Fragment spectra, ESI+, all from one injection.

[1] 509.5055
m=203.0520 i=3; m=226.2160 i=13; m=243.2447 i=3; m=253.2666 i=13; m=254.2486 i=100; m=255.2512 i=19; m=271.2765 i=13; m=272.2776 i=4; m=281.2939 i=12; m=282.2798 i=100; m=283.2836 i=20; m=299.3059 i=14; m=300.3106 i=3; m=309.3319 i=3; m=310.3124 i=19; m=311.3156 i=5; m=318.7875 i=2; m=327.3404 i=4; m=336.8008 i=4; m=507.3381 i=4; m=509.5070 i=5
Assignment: [M+H]+ of C32H64N2O2; a weak lead is N-[2-(tetradecanoylamino)ethyl]hexadecanamide, CCCCCCCCCCCCCCCC(=O)NCCNC(=O)CCCCCCCCCCCCC or something close to it. A better scan would help confirm this. (p = 0.62). It comes off at 669 s.
Peak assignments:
  226.2160 C14H28NO+
  254.2486 C16H32NO+
  282.2798 C18H36NO+
  299.3059 C18H39N2O+
  509.5070 C32H65N2O2+ (precursor)
Structure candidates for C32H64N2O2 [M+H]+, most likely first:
  N-[2-(tetradecanoylamino)ethyl]hexadecanamide, CCCCCCCCCCCCCCCC(=O)NCCNC(=O)CCCCCCCCCCCCC 0.62
  something else 0.38

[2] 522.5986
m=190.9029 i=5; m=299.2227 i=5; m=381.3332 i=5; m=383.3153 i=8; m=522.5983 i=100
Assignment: Tentative composition C36H76N+. It comes off at 644 s.

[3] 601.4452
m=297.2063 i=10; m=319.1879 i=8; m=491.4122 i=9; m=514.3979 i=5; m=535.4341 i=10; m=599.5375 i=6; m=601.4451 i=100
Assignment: Tentative composition C35H62NaO6+. It comes off at 682 s.
Peak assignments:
  297.2063 C17H29O4+
  319.1879 C17H28NaO4+
  491.4122 C31H55O4+ (C4H7NaO2 lost)
  514.3979 C31H55NaO4+•
  535.4341 C31H60NaO5+ (C4H2O lost)
  601.4451 C35H62NaO6+ (precursor)

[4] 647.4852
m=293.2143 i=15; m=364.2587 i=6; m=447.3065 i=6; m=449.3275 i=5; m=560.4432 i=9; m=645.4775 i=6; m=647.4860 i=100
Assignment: Tentative composition C37H68NaO7+. A better scan would help confirm this. It comes off at 670 s.

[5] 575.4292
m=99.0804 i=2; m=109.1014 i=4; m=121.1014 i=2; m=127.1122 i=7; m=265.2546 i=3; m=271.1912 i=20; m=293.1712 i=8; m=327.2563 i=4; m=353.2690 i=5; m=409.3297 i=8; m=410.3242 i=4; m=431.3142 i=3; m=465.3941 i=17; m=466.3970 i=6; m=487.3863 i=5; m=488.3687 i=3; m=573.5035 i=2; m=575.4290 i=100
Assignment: Likely formula C33H60O6 ([M+Na]+, ion C33H60NaO6+). Class: Glycerolipids. (p = 0.95). It comes off at 677 s.
Peak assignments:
  99.0804 C6H11O+
  109.1014 C8H13+
  121.1014 C9H13+
  127.1122 C8H15O+
  271.1912 C15H27O4+
  353.2690 C21H37O4+
  409.3297 C23H46NaO4+ (C10H14O2 lost)
  431.3142 C25H44NaO4+ (C8H16O2 lost)
  575.4290 C33H60NaO6+ (precursor)

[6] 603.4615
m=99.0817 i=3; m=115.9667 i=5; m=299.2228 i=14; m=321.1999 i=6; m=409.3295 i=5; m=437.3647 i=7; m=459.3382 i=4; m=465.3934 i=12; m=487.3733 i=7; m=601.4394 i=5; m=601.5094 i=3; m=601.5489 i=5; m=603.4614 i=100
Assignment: The ion is C35H64NaO6+. A better scan would help confirm this. It comes off at 704 s.

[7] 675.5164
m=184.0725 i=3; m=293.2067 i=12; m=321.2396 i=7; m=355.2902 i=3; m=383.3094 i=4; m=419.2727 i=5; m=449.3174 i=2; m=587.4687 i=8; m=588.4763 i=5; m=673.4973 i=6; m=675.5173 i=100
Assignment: Tentative composition C39H72NaO7+. A better scan would help confirm this. It comes off at 696 s.

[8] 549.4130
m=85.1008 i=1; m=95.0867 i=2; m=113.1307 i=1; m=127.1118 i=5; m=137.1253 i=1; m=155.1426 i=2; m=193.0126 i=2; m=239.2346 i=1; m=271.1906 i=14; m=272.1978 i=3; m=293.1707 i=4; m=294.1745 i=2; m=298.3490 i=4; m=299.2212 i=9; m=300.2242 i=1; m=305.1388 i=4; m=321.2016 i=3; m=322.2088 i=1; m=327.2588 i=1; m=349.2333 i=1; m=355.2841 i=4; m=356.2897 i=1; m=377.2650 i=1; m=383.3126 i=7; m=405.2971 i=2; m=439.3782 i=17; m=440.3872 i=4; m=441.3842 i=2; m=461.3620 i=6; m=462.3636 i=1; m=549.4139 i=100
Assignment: Tentative composition C31H58NaO6+. It comes off at 676 s.
Peak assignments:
  85.1008 C6H13+
  127.1118 C8H15O+
  155.1426 C10H19O+
  271.1906 C15H27O4+
  299.2212 C17H31O4+
  355.2841 C21H39O4+ (C10H19NaO2 lost)
  383.3126 C21H44NaO4+ (C10H14O2 lost)
  405.2971 C23H42NaO4+ (C8H16O2 lost)
  549.4139 C31H58NaO6+ (precursor)

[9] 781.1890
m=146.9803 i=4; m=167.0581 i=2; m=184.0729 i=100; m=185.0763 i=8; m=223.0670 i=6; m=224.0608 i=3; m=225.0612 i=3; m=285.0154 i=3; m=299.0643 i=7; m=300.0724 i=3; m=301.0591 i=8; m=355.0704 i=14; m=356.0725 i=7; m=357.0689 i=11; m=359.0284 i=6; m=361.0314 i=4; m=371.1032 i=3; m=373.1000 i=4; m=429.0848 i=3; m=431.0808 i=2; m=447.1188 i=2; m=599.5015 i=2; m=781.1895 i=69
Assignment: Reads as siloxane background ion. A better scan would help confirm this. (p = 0.93). It comes off at 628 s.

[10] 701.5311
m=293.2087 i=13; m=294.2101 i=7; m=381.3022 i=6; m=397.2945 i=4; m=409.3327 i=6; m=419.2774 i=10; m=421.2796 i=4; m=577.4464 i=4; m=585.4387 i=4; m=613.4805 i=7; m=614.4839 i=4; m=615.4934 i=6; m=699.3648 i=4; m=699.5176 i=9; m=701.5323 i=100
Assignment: Tentative composition C41H74NaO7+. It comes off at 701 s.
Peak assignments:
  293.2087 C16H30NaO3+
  381.3022 C23H41O4+
  409.3327 C25H45O4+
  419.2774 C23H40NaO5+
  613.4805 C37H66NaO5+ (C4H8O2 lost)
  701.5323 C41H74NaO7+ (precursor)

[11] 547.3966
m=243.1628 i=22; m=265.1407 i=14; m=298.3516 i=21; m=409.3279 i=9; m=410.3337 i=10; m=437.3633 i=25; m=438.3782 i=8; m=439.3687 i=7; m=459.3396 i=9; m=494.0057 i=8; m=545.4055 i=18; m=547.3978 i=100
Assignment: The ion is C31H56NaO6+. A better scan would help confirm this. It comes off at 651 s.

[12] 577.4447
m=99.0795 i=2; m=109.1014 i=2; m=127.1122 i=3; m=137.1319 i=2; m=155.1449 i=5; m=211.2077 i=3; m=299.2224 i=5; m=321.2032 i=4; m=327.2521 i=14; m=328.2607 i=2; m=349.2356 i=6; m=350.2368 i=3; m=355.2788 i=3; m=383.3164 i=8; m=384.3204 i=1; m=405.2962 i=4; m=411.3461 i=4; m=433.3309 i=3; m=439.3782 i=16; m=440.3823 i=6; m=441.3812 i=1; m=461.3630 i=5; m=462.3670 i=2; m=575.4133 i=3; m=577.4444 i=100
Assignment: Tentative composition C33H62NaO6+. It comes off at 702 s.
Peak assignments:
  109.1014 C8H13+
  127.1122 C8H15O+
  137.1319 C10H17+
  299.2224 C17H31O4+
  321.2032 C17H30NaO4+
  349.2356 C19H34NaO4+
  383.3164 C23H43O4+ (C10H19NaO2 lost)
  433.3309 C25H46NaO4+ (C8H16O2 lost)
  577.4444 C33H62NaO6+ (precursor)

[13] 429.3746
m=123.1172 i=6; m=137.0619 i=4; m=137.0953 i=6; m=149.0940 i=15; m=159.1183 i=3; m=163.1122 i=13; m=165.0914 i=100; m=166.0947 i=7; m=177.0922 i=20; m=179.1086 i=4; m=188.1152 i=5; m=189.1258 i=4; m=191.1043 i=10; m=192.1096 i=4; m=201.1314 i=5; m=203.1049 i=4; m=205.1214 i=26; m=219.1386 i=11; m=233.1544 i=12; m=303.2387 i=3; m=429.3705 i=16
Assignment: The ion is C29H49O2+. Class: Prenol lipids. A better scan would help confirm this. (p = 0.93). It comes off at 638 s.
Peak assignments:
  123.1172 C9H15+
  137.0953 C9H13O+
  163.1122 C11H15O+
  165.0914 C10H13O2+
  177.0922 C11H13O2+
  219.1386 C14H19O2+
  233.1544 C15H21O2+ (C14H28 lost)
  429.3705 C29H49O2+ (precursor)
Structure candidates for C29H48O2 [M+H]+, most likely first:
  C=C(C)CCCC(C)CCCC(C)CCCC1(C)CCc2c(C)c(O)c(C)c(C)c2O1 0.30
  C=C(C)C(CCC(C)CCCC(C)C)CCC1(C)CCc2c(C)c(O)c(C)c(C)c2O1 0.03
  something else 0.67

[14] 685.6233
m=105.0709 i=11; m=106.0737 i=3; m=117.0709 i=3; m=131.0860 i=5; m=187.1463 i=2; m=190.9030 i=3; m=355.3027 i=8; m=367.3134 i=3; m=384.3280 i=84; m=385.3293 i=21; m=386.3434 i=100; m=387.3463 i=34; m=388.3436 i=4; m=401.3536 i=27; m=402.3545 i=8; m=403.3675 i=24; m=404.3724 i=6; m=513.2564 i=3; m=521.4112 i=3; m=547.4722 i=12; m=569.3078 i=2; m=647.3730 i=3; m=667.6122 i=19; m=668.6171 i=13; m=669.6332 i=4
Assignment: Tentative composition C44H81N2O3+. (p = 0.59). It comes off at 663 s.
Peak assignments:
  105.0709 C8H9+
  131.0860 C10H11+
  384.3280 C26H42NO+
  386.3434 C26H44NO+
  401.3536 C26H45N2O+
  403.3675 C26H47N2O+
  667.6122 C44H79N2O2+ (H2O lost)
Structure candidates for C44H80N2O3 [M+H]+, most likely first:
  CCCCCCCCCCCCCCCCCC(=O)NCc1cccc(CNC(=O)CCCCCCCCCCC(O)CCCCCC)c1 0.26
  something else 0.74

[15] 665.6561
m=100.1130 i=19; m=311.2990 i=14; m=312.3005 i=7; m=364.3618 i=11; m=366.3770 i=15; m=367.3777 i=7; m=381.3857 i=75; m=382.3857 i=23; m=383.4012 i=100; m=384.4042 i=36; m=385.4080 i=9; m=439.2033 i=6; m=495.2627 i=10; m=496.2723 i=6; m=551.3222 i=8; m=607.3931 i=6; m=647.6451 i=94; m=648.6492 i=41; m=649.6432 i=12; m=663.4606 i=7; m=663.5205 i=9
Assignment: Losses from the precursor: H2O to 647.6451. Candidate ion formulas, none certain: C42H85N2O3+ (score 0.94, explains 32%). If right, neutral C42H84N2O3, [M+H]+. If C42H85N2O3+: main product ions: 647.6451 C42H83N2O2+, 383.4012 C24H51N2O+, 381.3857 C24H49N2O+, 100.1130 C6H14N+. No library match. It comes off at 679 s.

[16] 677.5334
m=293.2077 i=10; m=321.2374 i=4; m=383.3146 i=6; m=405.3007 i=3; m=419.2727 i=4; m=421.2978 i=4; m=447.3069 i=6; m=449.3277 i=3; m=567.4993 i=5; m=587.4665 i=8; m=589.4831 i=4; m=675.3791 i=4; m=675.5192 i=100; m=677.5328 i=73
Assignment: Tentative composition C39H74NaO7+. It comes off at 701 s.

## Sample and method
Source given for the study: food metagenome
Mass spectrometer: maXis
Study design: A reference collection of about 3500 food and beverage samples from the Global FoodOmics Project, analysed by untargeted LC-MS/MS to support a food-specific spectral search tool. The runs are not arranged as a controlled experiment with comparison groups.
This injection: material: food and beverage; method: C18 RP-UHPLC, Bruker maXis Impact Q-TOF, positive mode LC-MS/MS; extract: ethanol
Project: Global Foodomics dataset 3500
Repository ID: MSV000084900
